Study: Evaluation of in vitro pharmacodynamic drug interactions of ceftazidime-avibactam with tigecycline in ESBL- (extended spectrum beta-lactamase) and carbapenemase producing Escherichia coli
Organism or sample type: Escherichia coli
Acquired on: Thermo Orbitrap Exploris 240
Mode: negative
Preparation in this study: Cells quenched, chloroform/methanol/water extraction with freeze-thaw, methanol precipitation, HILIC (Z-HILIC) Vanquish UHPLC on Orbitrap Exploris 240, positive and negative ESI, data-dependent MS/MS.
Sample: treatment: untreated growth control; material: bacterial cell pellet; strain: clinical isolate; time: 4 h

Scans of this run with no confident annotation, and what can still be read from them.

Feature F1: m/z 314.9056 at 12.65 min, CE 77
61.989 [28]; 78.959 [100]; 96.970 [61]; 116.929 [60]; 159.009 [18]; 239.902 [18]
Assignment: Reads as inorganic or metal-containing ion. (p = 0.80)

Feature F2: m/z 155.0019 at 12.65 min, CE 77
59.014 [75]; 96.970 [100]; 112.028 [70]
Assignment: The ion is C3H7O5S-. A better scan would help confirm this.

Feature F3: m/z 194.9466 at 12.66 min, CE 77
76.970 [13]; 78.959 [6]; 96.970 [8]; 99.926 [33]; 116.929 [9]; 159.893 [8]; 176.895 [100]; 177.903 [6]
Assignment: Reads as inorganic or metal-containing ion. (p = 0.80) The spectrum may be mixed.
